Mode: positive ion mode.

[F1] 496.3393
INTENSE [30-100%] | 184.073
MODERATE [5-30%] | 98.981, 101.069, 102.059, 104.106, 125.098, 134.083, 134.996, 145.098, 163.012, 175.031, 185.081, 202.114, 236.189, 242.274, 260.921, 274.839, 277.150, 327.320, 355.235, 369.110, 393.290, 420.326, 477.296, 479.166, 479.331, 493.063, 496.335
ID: Ion formula probably C24H51NO7P+. Observed at 7.3 min.

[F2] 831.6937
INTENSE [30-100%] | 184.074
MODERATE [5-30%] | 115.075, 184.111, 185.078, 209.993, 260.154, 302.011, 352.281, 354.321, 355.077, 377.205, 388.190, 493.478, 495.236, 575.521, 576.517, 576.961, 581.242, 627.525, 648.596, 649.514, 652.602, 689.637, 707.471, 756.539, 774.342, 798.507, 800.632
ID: A weak lead: SM 42:1;O3, C47H95N2O7P, [M+H]+. Observed at 7.7 min.
Peak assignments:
- 652.602 C44H78NO2+ (loss of C3H18NO5P)
- 649.514 C36H74O7P+ (loss of C11H22N2)
- 627.525 C36H72N2O4P+
- 184.111 C13H14N+
- 115.075 C6H11O2+

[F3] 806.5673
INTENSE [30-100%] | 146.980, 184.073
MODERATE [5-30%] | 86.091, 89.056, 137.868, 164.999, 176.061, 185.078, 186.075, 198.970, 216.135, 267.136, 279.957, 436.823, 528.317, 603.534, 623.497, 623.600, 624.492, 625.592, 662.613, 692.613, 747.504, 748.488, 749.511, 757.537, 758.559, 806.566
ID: Probably PC 38:6, C46H80NO8P, as [M+H]+. Observed at 7.9 min.
Peak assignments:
- 806.566 C46H81NO8P+ (precursor)
- 749.511 C43H74O8P+ (loss of C3H7N)
- 748.488 C42H71NO8P+ (loss of C4H10)
- 625.592 C43H77O2+ (loss of C3H4NO6P)
- 603.534 C39H71O4+
- 528.317 C28H49O7P+•
- 267.136 C11H24O5P+

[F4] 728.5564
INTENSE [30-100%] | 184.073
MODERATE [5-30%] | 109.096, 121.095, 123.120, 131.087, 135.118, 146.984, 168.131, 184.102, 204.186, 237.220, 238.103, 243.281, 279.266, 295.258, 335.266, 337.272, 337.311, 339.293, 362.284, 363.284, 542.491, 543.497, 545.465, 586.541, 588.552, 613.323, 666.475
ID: Ion formula probably C41H79NO7P+. Observed at 8.3 min.
Peak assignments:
- 542.491 C36H64NO2+ (loss of C5H15O5P)
- 362.284 C26H36N+
- 339.293 C24H37N+•
- 337.311 C22H41O2+
- 337.272 C21H37O3+
- 237.220 C16H29O+
- 204.186 C15H24+•
- 146.984 C4H4O4P+

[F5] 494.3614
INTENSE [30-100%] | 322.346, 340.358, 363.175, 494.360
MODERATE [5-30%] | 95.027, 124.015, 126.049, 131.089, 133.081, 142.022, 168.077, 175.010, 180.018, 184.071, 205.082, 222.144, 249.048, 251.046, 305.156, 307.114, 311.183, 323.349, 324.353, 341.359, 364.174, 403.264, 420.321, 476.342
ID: Ion formula probably C25H53NO6P+. Observed at 8.3 min.

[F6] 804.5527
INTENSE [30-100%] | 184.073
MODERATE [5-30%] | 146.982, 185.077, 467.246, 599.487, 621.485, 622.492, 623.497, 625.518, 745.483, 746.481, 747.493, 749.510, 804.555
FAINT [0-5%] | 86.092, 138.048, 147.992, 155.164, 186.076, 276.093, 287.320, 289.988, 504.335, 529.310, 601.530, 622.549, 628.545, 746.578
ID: C46H79NO8P+; most likely C46H78NO8P as [M+H]+. No structure assigned. Class: Glycerophospholipids. Observed at 8.8 min.
Peak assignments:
- 804.555 C46H79NO8P+ (precursor)
- 749.510 C43H74O8P+ (loss of C3H5N)
- 747.493 C43H72O8P+ (loss of C3H7N)
- 745.483 C43H70O8P+ (loss of C3H9N)
- 529.310 C31H46O5P+

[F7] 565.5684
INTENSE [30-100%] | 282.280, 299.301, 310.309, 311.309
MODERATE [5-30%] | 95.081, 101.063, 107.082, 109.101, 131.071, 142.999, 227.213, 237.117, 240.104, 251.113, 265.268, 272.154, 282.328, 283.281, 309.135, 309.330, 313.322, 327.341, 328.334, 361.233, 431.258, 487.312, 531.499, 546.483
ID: Ion formula probably C36H73N2O2+. Observed at 10.5 min.

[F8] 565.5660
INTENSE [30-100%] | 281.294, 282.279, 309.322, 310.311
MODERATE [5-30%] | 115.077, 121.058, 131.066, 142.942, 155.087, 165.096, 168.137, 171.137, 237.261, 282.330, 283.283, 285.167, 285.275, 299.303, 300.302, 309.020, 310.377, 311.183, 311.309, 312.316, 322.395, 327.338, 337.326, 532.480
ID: Tentatively N-[2-(hexadecanoylamino)ethyl]octadecanamide, CCCCCCCCCCCCCCCCCC(=O)NCCNC(=O)CCCCCCCCCCCCCCC or a related isomer (C36H72N2O2, [M+H]+). Observed at 10.5 min.
Peak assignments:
- 327.338 C20H43N2O+
- 310.311 C20H40NO+
- 282.279 C18H36NO+
- 281.294 C18H37N2+
- 171.137 C10H19O2+
Structure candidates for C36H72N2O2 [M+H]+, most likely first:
- N-[2-(hexadecanoylamino)ethyl]octadecanamide, CCCCCCCCCCCCCCCCCC(=O)NCCNC(=O)CCCCCCCCCCCCCCC 0.69
- something else 0.31

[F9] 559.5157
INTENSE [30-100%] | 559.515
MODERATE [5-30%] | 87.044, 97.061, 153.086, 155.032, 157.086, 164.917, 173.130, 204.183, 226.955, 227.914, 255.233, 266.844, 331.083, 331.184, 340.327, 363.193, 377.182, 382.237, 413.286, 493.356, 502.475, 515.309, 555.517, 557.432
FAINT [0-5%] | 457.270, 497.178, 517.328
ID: Ion formula probably C34H68N2NaO2+. Another ion of the same compound would help confirm this. Observed at 10.5 min.

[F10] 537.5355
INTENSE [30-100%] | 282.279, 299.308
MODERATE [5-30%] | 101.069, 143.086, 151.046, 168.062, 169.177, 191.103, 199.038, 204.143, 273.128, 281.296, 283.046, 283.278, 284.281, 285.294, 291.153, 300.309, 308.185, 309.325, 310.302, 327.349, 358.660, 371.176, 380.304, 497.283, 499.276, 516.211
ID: C34H69N2O2+; most likely C34H68N2O2 as [M+H]+. No structure assigned. Observed at 10.5 min.

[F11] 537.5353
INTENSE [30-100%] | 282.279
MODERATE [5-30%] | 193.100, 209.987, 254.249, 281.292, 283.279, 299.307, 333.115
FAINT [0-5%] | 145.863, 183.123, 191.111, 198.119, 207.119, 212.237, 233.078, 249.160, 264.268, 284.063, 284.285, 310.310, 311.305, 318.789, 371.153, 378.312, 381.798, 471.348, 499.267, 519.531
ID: Ion formula probably C34H69N2O2+. Observed at 10.5 min.
Peak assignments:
- 310.310 C20H40NO+
- 282.279 C18H36NO+
Structure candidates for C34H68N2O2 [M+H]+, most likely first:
- N-[2-(hexadecanoylamino)ethyl]hexadecanamide, CCCCCCCCCCCCCCCC(=O)NCCNC(=O)CCCCCCCCCCCCCCC 0.38
- 2-hexyl-N-[2-(2-hexyldecanoylamino)ethyl]decanamide, CCCCCCCCC(CCCCCC)C(=O)NCCNC(=O)C(CCCCCC)CCCCCCCC 0.04
- something else 0.58

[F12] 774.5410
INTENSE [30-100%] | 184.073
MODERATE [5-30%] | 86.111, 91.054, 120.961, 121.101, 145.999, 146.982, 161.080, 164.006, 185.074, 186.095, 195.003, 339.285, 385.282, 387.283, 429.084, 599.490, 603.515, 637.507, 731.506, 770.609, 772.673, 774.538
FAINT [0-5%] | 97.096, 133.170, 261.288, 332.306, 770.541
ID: Ion formula probably C45H77NO7P+. Observed at 10.8 min.
Peak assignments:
- 774.538 C45H77NO7P+ (precursor)
- 161.080 C7H13O4+
- 145.999 C4H5NO3P+
- 121.101 C9H13+
- 91.054 C7H7+

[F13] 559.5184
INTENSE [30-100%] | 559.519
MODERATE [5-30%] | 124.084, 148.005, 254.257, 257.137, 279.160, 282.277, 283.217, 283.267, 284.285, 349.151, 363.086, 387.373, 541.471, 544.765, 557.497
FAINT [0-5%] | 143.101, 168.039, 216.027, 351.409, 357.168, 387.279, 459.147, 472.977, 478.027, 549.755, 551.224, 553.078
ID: Ion formula C34H68N2NaO2+; adduct and structure open. Another ion of the same compound would help confirm this. Observed at 11.1 min.

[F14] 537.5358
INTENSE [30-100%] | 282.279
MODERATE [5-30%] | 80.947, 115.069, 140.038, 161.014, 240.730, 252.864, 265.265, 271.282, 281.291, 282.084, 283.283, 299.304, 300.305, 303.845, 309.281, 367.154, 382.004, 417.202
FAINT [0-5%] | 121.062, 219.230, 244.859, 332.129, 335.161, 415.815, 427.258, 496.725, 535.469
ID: Tentatively N-[2-(hexadecanoylamino)ethyl]hexadecanamide, CCCCCCCCCCCCCCCC(=O)NCCNC(=O)CCCCCCCCCCCCCCC or a related isomer (C34H68N2O2, [M+H]+). Class: Fatty Acyls. Observed at 11.1 min.
Peak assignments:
- 299.304 C18H39N2O+
- 282.279 C18H36NO+
- 265.265 C17H33N2+
Structure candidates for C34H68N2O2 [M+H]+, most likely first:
- N-[2-(hexadecanoylamino)ethyl]hexadecanamide, CCCCCCCCCCCCCCCC(=O)NCCNC(=O)CCCCCCCCCCCCCCC 0.61
- something else 0.39

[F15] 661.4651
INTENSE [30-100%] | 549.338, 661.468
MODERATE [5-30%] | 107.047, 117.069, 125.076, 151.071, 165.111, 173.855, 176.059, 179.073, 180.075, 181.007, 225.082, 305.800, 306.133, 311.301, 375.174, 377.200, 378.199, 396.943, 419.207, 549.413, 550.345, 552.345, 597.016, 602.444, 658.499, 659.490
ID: Ion formula probably C37H66NaO8+. Another ion of the same compound would help confirm this. Observed at 11.3 min.

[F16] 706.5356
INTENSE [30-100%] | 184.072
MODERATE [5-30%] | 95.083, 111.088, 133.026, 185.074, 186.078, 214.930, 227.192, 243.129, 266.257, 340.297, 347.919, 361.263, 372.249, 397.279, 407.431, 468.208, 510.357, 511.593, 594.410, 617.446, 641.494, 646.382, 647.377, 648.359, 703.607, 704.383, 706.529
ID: Probably PC 30:0, C38H76NO8P, as [M+H]+. Observed at 11.9 min.
Peak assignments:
- 706.529 C38H77NO8P+ (precursor)
- 594.410 C30H61NO8P+ (loss of C8H16)
- 510.357 C25H53NO7P+ (loss of C13H24O)
- 372.249 C16H39NO6P+

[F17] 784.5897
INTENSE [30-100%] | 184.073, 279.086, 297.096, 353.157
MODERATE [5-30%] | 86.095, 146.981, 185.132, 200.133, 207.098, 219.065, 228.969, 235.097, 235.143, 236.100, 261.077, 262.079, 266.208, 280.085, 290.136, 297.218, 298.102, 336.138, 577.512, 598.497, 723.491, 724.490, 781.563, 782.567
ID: Ion formula probably C44H83NO8P+. Observed at 12.3 min.

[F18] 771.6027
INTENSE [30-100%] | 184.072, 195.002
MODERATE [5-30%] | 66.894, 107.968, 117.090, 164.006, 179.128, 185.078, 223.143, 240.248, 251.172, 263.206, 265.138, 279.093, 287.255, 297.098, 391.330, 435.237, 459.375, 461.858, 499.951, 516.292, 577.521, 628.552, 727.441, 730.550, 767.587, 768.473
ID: Ion formula probably C43H84N2O7P+. Observed at 12.4 min.
Peak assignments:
- 391.330 C24H43N2O2+
- 223.143 C12H19N2O2+
- 179.128 C8H19O4+

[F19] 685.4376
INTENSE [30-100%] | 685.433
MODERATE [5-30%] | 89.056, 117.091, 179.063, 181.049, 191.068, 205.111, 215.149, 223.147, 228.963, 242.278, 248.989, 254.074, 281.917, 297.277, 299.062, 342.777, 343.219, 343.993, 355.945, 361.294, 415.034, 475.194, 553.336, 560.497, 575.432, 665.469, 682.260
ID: Ion formula probably C42H63NaO4P+. Another ion of the same compound would help confirm this. Observed at 12.8 min.

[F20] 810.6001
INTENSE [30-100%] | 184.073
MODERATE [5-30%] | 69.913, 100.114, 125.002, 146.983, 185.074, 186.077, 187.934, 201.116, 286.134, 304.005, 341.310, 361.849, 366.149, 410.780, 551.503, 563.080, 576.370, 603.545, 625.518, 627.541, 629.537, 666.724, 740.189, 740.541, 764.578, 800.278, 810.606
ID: Probably PC 38:4, C46H84NO8P, as [M+H]+. Observed at 13.4 min.
Peak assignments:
- 810.606 C46H85NO8P+ (precursor)
- 740.541 C45H75NO5P+ (loss of CH10O3)
- 603.545 C36H76O4P+
- 551.503 C35H67O4+
- 146.983 C4H4O4P+

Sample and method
Species: Homo sapiens
Instrument: maXis
Study design: Sputum samples were collected from a single non-cystic fibrosis patient at several time points. The design is a longitudinal series with three injections per time point, plus blanks.
Run details: material: sputum; clinical group: non-cystic fibrosis; method: maXis; time: day -65
Dataset: Rapid Response non-CF1
Keywords: sputum
